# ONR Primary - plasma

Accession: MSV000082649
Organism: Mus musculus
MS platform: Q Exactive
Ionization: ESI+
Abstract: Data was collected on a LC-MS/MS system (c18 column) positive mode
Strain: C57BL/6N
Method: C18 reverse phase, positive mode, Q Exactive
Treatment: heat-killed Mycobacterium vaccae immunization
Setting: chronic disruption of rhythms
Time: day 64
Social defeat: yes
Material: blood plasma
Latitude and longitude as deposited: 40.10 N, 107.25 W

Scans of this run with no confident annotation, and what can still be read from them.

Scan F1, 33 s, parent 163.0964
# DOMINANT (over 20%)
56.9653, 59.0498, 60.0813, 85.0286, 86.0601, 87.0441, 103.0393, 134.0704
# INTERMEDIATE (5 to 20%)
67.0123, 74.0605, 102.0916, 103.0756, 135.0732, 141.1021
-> Likely formula C7H14O4 ([M+H]+, ion C7H15O4+).

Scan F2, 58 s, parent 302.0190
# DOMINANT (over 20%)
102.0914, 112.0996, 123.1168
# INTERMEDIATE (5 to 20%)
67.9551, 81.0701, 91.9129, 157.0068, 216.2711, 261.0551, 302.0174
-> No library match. Ranked ion formulas (unconfirmed): C11H13ClN3OS2+ (score 0.24, explains 59%). Fragments with one fitting formula: 81.0701 C6H9+.

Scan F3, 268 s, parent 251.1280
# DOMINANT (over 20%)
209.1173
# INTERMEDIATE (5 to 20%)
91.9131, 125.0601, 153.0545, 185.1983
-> Likely formula C14H18O4 ([M+H]+, ion C14H19O4+). (p = 0.75).
Possible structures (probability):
  22% (7-methoxy-2,2-dimethyl-3,4-dihydrochromen-6-yl) acetate, COc1cc2c(cc1OC(C)=O)CCC(C)(C)O2 as [M+H]+
  12% CCCCCc1oc(CCC(=O)O)c(C(=O)O)c1C as [M+H-H2O]+
  11% Trichorin B, COc1ccc(C=C(C)C)c(OC(C)=O)c1OC as [M+H]+
  55% none of these
Fragment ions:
  125.0601: C7H9O2+
  153.0545: C8H9O3+ (loss of C6H10O)
  209.1173: C12H17O3+ (loss of C2H2O)

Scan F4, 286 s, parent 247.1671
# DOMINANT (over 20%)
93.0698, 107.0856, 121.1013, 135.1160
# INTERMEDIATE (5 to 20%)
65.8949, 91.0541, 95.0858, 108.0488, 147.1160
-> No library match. Ranked ion formulas (unconfirmed): C14H24NaO2+ (score 0.11, explains 66%). Fragments with one fitting formula: 121.1013 C9H13+, 107.0856 C8H11+, 95.0858 C7H11+, 93.0698 C7H9+.

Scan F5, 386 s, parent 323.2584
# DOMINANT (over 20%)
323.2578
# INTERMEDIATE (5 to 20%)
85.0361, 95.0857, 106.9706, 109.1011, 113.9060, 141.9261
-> Ion formula probably C20H35O3+. (p = 0.85).
Possible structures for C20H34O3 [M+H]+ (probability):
  9% CC1CCC2C(C)(C)CCCC2(C)C12CCC1(COC(O)C1)O2
  6% CC(C)C1CCC(C)(O)C2C3CC4(C)CCCC(C)(O4)C(O3)C12
  5% CC1CCC2(O1)C(C)C1(CC3C(C)(C)CCCC32C)OCCO1
  80% none of these
Fragment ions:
  95.0857: C7H11+
  109.1011: C8H13+
  323.2578: C20H35O3+ (precursor)
